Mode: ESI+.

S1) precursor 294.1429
84.080=17 "C5H10N+", 86.096=14 "C5H12N+", 112.089=12, 120.080=100 "C8H10N+", 121.065=8 "C8H9O+", 121.084=10, 129.102=6 "C6H13N2O+", 132.066=8 "C5H10NO3+", 134.059=9 "C8H8NO+", 152.056=6, 159.092=6, 161.101=11, 165.063=7, 166.091=6, 173.116=6 "C9H17O3+", 189.109=6, 191.117=20 "C11H15N2O+", 191.144=7, 219.118=10, 223.105=7, 224.101=6 "C10H14N3O3+ (loss of C4H6O)", 231.104=7, 232.120=13 "C13H16N2O2+•", 273.138=7, 276.135=17 "C14H18N3O3+ (loss of H2O)", 278.173=8, 292.155=9, 294.143=8 "C14H20N3O4+ (precursor)"
Result: Best ion formula, uncertain: C14H20N3O4+. This scan alone may not settle the call. Elutes at 47 s.

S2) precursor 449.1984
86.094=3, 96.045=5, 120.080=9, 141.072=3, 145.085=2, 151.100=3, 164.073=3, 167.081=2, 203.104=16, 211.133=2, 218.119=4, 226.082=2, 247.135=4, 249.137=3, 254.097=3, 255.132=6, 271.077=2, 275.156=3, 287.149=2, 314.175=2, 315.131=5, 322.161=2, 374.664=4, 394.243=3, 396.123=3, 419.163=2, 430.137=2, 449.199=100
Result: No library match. No formula scored well. Fragments with one fitting formula: 120.080 C8H10N+, 96.045 C5H6NO+. Commonly read as 120.080 (phenylalanine immonium), though other structures fit. Elutes at 125 s.

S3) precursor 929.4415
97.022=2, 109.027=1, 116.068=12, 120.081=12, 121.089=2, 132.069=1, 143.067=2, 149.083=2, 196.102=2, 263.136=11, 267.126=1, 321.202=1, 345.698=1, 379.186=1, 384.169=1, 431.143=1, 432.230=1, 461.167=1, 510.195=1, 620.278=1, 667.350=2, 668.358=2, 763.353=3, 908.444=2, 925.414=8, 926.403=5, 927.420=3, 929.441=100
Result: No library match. No formula scored well. Fragments with one fitting formula: 120.081 C8H10N+. Commonly read as 120.081 (phenylalanine immonium), though other structures fit. Elutes at 133 s.

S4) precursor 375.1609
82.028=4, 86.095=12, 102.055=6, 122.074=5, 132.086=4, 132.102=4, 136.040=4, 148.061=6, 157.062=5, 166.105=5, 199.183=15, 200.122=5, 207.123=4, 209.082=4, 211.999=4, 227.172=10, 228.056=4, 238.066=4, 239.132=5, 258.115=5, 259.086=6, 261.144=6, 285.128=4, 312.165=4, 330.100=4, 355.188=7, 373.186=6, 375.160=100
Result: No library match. No formula scored well. Fragments with one fitting formula: 132.102 C6H14NO2+, 102.055 C4H8NO2+, 82.028 C4H4NO+. Elutes at 69 s.

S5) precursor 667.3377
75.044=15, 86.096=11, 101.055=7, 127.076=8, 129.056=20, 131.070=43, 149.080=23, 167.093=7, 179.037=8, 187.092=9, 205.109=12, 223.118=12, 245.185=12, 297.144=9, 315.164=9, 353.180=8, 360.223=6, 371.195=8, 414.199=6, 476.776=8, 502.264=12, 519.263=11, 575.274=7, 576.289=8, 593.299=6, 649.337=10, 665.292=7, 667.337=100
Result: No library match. No formula scored well. Fragments with one fitting formula: 131.070 C6H11O3+, 86.096 C5H12N+, 75.044 C3H7O2+. Commonly read as 86.096 (leucine or isoleucine immonium), though other structures fit. Elutes at 133 s.

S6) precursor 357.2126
86.097=16 "C5H12N+", 107.068=7, 126.020=7, 129.099=15, 130.046=7, 143.086=7 "C11H11+", 143.118=34 "C7H15N2O+", 157.077=9, 168.052=6, 187.107=100 "C8H15N2O3+", 188.108=13, 191.067=6, 199.179=8 "C11H23N2O+", 209.000=7, 213.158=7 "C11H21N2O2+", 214.153=12 "C10H20N3O2+", 215.169=7, 239.141=11 "C15H17N3+•", 269.095=7, 272.158=9 "C12H22N3O4+ (loss of C4H7NO)", 276.186=8, 294.178=7 "C15H24N3O3+ (loss of CH5NO2)", 295.056=6, 299.118=8, 310.030=10, 329.112=7, 341.219=8, 355.283=7
Result: Best ion formula, uncertain: C16H29N4O5+. Elutes at 103 s.

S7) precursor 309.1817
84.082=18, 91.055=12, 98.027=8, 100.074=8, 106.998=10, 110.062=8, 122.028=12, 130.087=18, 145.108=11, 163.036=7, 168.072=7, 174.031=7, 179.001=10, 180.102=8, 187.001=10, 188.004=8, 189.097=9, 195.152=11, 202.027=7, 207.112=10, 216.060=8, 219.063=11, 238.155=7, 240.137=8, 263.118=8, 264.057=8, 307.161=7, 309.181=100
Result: Best ion formula, uncertain: C16H25N2O4+. The call may need more than this one scan. Elutes at 82 s.

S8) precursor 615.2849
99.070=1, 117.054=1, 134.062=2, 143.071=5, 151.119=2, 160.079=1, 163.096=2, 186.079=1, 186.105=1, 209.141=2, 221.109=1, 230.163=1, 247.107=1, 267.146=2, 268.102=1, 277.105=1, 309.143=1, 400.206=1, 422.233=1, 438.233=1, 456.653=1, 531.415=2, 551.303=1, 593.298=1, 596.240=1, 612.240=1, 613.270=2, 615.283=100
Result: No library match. No formula scored well. Fragments with one fitting formula: 117.054 C5H9O3+. Elutes at 119 s.

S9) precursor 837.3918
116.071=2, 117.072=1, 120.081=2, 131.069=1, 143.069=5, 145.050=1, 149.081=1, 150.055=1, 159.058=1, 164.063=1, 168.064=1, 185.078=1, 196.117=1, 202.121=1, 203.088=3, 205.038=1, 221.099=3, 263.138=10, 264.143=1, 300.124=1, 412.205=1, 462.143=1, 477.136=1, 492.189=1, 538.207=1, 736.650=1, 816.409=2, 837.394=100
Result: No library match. No formula scored well. Fragments with one fitting formula: 120.081 C8H10N+, 116.071 C5H10NO2+. Commonly read as 120.081 (phenylalanine immonium), though other structures fit. Elutes at 135 s.

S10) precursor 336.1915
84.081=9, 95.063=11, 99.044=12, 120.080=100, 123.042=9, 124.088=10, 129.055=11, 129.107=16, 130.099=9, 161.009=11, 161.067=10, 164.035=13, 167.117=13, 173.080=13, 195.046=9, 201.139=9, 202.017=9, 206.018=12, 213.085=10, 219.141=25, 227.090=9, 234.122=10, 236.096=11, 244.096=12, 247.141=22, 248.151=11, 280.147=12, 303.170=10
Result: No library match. No formula scored well. Fragments with one fitting formula: 129.055 C6H9O3+, 120.080 C8H10N+, 99.044 C5H7O2+, 84.081 C5H10N+. Commonly read as 120.080 (phenylalanine immonium), though other structures fit. Elutes at 119 s.

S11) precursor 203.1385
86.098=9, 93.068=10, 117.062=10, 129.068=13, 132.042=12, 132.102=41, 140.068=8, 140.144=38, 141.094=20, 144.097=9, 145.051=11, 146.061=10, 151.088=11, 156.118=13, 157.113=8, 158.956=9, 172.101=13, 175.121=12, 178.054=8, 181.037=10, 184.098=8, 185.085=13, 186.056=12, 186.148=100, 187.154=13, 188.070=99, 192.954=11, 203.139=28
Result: Best ion formula, uncertain: C9H19N2O3+. Some main peaks are unassigned, so the spectrum may be mixed. Elutes at 61 s.

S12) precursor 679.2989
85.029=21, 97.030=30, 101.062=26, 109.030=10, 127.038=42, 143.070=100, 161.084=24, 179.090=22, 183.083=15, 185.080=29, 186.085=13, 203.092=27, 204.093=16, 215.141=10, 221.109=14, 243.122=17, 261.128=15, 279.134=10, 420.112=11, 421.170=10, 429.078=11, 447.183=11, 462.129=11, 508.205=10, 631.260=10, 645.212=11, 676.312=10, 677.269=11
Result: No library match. No formula scored well. Fragments with one fitting formula: 143.070 C7H11O3+. Elutes at 117 s.

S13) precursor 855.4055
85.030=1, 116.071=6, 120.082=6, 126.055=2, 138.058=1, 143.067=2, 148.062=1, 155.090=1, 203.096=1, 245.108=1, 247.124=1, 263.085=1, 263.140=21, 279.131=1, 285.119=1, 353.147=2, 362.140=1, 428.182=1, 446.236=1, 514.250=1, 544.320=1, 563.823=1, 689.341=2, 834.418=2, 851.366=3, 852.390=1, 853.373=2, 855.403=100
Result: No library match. No formula scored well. Fragments with one fitting formula: 126.055 C6H8NO2+, 116.071 C5H10NO2+. Elutes at 132 s.

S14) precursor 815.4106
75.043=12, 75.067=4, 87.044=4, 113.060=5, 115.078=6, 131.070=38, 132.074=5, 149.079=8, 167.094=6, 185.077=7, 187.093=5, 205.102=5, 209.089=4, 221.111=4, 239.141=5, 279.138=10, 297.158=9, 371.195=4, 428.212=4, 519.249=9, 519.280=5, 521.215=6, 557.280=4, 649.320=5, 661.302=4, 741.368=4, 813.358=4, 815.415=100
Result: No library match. No formula scored well. Fragments with one fitting formula: 131.070 C6H11O3+, 113.060 C6H9O2+, 87.044 C4H7O2+, 75.043 C3H7O2+. Elutes at 135 s.

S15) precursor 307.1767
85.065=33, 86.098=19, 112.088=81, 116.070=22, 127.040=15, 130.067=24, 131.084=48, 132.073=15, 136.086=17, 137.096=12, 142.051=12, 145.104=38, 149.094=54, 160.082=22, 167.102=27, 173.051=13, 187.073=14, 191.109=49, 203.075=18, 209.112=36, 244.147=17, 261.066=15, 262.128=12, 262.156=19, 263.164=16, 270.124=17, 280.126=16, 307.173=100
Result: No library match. No formula scored well. Mass differences fit CH3NO to 262.156. Fragments with one fitting formula: 137.096 C9H13O+, 116.070 C5H10NO2+, 85.065 C5H9O+. Elutes at 130 s.

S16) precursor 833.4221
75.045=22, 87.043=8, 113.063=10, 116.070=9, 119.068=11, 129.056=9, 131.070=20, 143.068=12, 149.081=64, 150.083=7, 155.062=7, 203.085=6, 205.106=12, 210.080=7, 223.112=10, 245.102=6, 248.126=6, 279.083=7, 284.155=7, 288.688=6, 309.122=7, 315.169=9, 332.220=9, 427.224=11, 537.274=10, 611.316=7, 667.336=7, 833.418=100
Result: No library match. No formula scored well. Fragments with one fitting formula: 131.070 C6H11O3+, 116.070 C5H10NO2+, 87.043 C4H7O2+. Elutes at 131 s.

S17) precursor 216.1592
84.080=8 "C5H10N+", 85.065=8 "C5H9O+", 85.948=4, 86.093=8, 98.976=13, 101.081=10, 103.054=8 "C8H7+", 110.089=9, 119.996=9, 128.110=7, 134.979=5, 142.160=7, 144.027=7, 151.104=11, 155.026=8, 170.114=13, 170.153=100 "C10H20NO+ (loss of CH2O2)", 170.183=8, 171.156=15, 172.129=13, 174.017=5, 174.117=10, 182.133=6, 188.062=7, 197.072=6, 198.149=24 "C11H20NO2+ (loss of H2O)", 198.762=7, 216.158=60 "C11H22NO3+ (precursor)"
Result: C11H22NO3+; most likely C11H21NO3 as [M+H]+. No structure assigned. Elutes at 70 s.

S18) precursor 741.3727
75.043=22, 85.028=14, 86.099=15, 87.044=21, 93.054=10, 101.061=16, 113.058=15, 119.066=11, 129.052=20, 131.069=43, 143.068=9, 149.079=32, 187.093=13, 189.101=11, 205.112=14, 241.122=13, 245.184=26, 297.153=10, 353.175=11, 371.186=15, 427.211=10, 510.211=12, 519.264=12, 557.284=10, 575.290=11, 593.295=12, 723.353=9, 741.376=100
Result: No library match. No formula scored well. Fragments with one fitting formula: 93.054 C3H9O3+, 87.044 C4H7O2+, 85.028 C4H5O2+, 75.043 C3H7O2+. Elutes at 133 s.

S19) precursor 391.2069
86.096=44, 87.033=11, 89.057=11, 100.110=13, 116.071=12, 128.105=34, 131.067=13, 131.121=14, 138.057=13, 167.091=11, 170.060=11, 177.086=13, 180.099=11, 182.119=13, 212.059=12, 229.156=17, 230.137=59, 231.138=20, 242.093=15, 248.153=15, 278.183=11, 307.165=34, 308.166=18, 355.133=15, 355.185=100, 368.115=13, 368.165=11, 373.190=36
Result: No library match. No formula scored well. Mass differences fit 2 H2O to 355.185, C6H10O5 to 229.156. Fragments with one fitting formula: 116.071 C5H10NO2+, 86.096 C5H12N+. Commonly read as 86.096 (leucine or isoleucine immonium), though other structures fit. Elutes at 74 s.

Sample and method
Organism or sample type: Homo sapiens
Instrument: maXis
Clinical group: healthy
Method: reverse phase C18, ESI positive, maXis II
Extract: methanol-water (1:1)
Material: feces
Project: twin study
Repository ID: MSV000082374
